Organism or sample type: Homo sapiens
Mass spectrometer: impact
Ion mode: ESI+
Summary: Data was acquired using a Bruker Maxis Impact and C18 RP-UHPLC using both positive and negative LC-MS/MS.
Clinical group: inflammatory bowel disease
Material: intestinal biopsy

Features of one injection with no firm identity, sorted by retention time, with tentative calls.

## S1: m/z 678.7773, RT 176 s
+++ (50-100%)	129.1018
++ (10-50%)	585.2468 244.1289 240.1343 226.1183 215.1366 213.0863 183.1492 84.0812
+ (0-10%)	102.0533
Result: Small ions: 129.1018 C6H13N2O+.

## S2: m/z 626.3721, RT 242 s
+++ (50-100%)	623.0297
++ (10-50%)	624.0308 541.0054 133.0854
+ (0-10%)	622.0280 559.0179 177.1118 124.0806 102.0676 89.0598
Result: Small ions: 89.0598 C4H9O2+.

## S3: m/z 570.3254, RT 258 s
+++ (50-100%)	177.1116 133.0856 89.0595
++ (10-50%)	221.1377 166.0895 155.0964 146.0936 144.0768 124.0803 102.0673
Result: Small ions: 89.0595 C4H9O2+.

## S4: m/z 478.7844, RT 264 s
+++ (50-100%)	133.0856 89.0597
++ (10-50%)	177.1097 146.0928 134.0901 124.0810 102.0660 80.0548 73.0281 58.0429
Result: Small ions: 102.0660 C3H8N3O+, 89.0597 C4H9O2+, 73.0281 C3H5O2+.

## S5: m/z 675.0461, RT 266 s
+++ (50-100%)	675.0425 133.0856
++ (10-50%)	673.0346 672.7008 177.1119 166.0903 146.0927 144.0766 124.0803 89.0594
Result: Small ions: 89.0594 C4H9O2+.

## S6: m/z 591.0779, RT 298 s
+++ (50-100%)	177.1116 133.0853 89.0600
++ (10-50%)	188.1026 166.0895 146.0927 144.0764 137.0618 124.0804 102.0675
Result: Small ions: 89.0600 C4H9O2+.

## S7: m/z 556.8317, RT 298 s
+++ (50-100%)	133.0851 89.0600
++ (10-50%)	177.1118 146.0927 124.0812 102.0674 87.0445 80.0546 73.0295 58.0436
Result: Small ions: 89.0600 C4H9O2+.

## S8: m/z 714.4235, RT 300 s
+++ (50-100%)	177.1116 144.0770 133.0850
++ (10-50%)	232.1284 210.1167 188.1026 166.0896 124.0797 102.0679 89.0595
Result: Small ions: 89.0595 C4H9O2+.

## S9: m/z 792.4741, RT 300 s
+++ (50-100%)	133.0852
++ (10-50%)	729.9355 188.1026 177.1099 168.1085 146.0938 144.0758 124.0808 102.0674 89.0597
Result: Small ions: 89.0597 C4H9O2+.

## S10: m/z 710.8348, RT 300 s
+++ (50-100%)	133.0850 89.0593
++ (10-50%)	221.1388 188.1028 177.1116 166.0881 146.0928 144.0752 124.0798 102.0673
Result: Small ions: 89.0593 C4H9O2+.

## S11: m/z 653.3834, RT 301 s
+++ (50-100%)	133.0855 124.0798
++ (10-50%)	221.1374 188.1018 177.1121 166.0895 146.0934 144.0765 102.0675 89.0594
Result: Small ions: 89.0594 C4H9O2+.

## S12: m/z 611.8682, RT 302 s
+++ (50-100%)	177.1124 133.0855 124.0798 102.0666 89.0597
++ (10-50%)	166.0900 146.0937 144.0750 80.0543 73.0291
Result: Small ions: 89.0597 C4H9O2+.

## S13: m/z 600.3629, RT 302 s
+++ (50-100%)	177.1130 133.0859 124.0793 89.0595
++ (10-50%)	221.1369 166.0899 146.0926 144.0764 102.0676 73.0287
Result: Small ions: 89.0595 C4H9O2+, 73.0287 C3H5O2+.

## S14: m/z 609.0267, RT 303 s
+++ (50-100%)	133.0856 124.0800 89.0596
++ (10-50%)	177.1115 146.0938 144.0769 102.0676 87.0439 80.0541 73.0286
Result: Small ions: 89.0596 C4H9O2+, 87.0439 C4H7O2+, 73.0286 C3H5O2+.

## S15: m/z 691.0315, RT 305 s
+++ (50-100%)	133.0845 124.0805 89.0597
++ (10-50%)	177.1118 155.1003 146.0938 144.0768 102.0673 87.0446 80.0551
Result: Small ions: 89.0597 C4H9O2+.

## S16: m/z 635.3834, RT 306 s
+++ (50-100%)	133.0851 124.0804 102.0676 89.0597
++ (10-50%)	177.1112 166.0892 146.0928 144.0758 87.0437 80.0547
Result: Tentatively HO-PEG14-OH, OCCOCCOCCOCCOCCOCCOCCOCCOCCOCCOCCOCCOCCOCCO (C28H58O15, [M+H]+). A better scan would help confirm this.
Structure candidates for C28H58O15 [M+H]+, most likely first: HO-PEG14-OH, OCCOCCOCCOCCOCCOCCOCCOCCOCCOCCOCCOCCOCCOCCO (0.69); none of these (0.31)

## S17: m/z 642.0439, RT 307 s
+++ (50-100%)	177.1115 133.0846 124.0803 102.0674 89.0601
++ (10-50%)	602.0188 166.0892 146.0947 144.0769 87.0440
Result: Small ions: 87.0440 C4H7O2+.
